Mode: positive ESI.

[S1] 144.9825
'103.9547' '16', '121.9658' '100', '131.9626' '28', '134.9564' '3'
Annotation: Likely inorganic or metal-containing ion. Estimated probability 0.80. Eluted at 11.1 min.

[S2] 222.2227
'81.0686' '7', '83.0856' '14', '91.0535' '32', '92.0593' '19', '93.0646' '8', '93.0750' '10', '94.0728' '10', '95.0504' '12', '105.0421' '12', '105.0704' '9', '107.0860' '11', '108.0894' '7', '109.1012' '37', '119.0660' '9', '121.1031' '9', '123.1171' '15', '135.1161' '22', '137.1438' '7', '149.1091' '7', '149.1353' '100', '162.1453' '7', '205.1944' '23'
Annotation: Composition C15H28N+; not identified further. A better scan would help confirm this. Estimated probability 0.97. Eluted at 2.4 min.
Assigned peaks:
- m/z 205.1944 C15H25+ (NH3 lost)
- m/z 135.1161 C10H15+ (C5H13N lost)
- m/z 123.1171 C9H15+ (C6H13N lost)
- m/z 121.1031 C9H13+
- m/z 109.1012 C8H13+
- m/z 107.0860 C8H11+
- m/z 105.0704 C8H9+
- m/z 91.0535 C7H7+
- m/z 83.0856 C6H11+

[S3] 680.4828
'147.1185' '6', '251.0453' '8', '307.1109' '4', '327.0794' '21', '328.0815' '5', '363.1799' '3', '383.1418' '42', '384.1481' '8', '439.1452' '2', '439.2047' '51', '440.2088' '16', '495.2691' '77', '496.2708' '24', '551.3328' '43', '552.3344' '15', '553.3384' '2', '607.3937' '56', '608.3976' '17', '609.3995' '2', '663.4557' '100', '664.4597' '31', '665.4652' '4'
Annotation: [M+NH4]+ of C42H63O4P, probably Tris(2,4-di-tert-butylphenyl)phosphate, CC(C)(C)c1ccc(OP(=O)(Oc2ccc(C(C)(C)C)cc2C(C)(C)C)Oc2ccc(C(C)(C)C)cc2C(C)(C)C)c(C(C)(C)C)c1. Likely class: Organic phosphoric acids and derivatives. Estimated probability 0.85. Eluted at 9.8 min.
Structure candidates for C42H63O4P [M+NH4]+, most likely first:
- Tris(2,4-di-tert-butylphenyl)phosphate, CC(C)(C)c1ccc(OP(=O)(Oc2ccc(C(C)(C)C)cc2C(C)(C)C)Oc2ccc(C(C)(C)C)cc2C(C)(C)C)c(C(C)(C)C)c1 85%
- something else 15%
Assigned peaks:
- m/z 663.4557 C42H64O4P+ (NH3 lost)
- m/z 607.3937 C38H56O4P+ (C4H11N lost)
- m/z 551.3328 C34H48O4P+
- m/z 495.2691 C30H40O4P+
- m/z 439.2047 C26H32O4P+
- m/z 383.1418 C22H24O4P+
- m/z 147.1185 C11H15+

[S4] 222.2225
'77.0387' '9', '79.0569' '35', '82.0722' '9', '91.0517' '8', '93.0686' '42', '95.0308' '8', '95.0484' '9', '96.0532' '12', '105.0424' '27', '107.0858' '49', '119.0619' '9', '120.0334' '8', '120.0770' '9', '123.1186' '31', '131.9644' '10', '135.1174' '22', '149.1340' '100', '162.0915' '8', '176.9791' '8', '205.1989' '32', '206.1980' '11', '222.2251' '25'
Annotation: Composition C15H28N+; not identified further. A better scan would help confirm this. Estimated probability 0.97. Eluted at 0.9 min.
Assigned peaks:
- m/z 222.2251 C15H28N+ precursor
- m/z 149.1340 C11H17+ (C4H11N lost)
- m/z 135.1174 C10H15+ (C5H13N lost)
- m/z 123.1186 C9H15+ (C6H13N lost)
- m/z 107.0858 C8H11+
- m/z 77.0387 C6H5+

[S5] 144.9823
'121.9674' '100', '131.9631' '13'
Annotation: Composition C5H2N2NaS+; not identified further. A better scan would help confirm this. Some main peaks are unassigned, so the spectrum may be mixed. Eluted at 8.3 min.

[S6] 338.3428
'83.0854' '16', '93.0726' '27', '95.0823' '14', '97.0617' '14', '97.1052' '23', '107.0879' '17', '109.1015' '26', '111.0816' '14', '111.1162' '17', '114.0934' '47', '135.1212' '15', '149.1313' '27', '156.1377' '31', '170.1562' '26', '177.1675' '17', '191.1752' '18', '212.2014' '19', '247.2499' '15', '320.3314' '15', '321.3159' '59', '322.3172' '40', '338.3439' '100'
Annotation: A weak lead: FA 22:1 amide, C22H43NO, [M+H]+. Estimated probability 0.65. Eluted at 7.5 min.
Assigned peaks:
- m/z 338.3439 C22H44NO+ precursor
- m/z 321.3159 C22H41O+ (NH3 lost)
- m/z 320.3314 C22H42N+ (H2O lost)
- m/z 212.2014 C13H26NO+
- m/z 170.1562 C10H20NO+
- m/z 156.1377 C9H18NO+
- m/z 114.0934 C6H12NO+
- m/z 111.1162 C8H15+
- m/z 111.0816 C7H11O+
- m/z 109.1015 C8H13+
- m/z 107.0879 C8H11+
- m/z 83.0854 C6H11+

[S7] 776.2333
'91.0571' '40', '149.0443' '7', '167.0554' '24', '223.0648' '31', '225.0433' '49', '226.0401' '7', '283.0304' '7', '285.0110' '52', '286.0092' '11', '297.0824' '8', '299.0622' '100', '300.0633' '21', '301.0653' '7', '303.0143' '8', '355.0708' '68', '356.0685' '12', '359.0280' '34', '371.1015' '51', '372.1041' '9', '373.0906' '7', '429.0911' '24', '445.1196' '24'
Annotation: Likely siloxane background ion. Estimated probability 0.95. Eluted at 8.3 min.

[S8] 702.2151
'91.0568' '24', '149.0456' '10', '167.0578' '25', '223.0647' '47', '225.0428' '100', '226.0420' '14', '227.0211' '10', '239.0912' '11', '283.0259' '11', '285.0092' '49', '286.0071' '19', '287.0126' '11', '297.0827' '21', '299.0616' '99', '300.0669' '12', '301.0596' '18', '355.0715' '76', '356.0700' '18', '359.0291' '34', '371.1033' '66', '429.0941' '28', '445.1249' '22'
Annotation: Likely siloxane background ion. Estimated probability 0.95. Eluted at 7.8 min.

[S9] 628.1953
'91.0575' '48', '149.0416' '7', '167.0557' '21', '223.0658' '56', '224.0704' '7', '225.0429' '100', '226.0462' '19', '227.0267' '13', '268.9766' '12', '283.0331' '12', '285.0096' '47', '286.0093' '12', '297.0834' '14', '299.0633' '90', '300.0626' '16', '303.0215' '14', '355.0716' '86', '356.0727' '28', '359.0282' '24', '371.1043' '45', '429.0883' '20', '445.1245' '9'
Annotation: Likely siloxane background ion. Estimated probability 0.95. Eluted at 7.3 min.

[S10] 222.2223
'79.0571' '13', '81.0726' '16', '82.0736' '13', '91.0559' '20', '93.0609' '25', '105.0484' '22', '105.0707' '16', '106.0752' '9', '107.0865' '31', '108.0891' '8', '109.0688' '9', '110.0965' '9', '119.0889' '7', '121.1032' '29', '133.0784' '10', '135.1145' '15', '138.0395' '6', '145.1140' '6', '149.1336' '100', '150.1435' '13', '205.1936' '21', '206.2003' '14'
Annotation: Composition C15H28N+; not identified further. A better scan would help confirm this. Estimated probability 0.94. Eluted at 4.9 min.
Assigned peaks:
- m/z 149.1336 C11H17+ (C4H11N lost)
- m/z 121.1032 C9H13+
- m/z 110.0965 C7H12N+
- m/z 107.0865 C8H11+
- m/z 105.0707 C8H9+
- m/z 91.0559 C7H7+

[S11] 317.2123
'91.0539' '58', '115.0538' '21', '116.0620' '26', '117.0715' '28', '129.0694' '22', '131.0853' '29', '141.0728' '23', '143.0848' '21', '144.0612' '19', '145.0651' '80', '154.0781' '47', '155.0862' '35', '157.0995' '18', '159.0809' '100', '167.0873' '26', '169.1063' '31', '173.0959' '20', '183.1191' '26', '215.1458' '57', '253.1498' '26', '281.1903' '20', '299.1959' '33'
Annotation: Tentatively 15-deoxy-PGJ2, CCCCCC=CC=C1C(=O)C=CC1CC=CCCCC(=O)O (C20H28O3, [M+H]+). Estimated probability 0.63. Eluted at 4.0 min.
Structure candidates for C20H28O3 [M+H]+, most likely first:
- 15-deoxy-PGJ2, CCCCCC=CC=C1C(=O)C=CC1CC=CCCCC(=O)O 63%
- 15-deoxy-Delta(12,14)-prostaglandin A2, CCCCCC=CC=C1C=CC(=O)C1CC=CCCCC(=O)O 33%
- something else 4%
Assigned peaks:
- m/z 281.1903 C20H25O+ (2 H2O lost)
- m/z 215.1458 C15H19O+
- m/z 183.1191 C14H15+
- m/z 173.0959 C12H13O+
- m/z 167.0873 C13H11+
- m/z 159.0809 C11H11O+
- m/z 155.0862 C12H11+
- m/z 145.0651 C10H9O+
- m/z 143.0848 C11H11+
- m/z 131.0853 C10H11+
- m/z 129.0694 C10H9+
- m/z 117.0715 C9H9+
- m/z 115.0538 C9H7+
- m/z 91.0539 C7H7+

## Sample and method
Instrument: Maxis II HD
Run type: standard
Material: eicosanoid lipid standards
Dataset: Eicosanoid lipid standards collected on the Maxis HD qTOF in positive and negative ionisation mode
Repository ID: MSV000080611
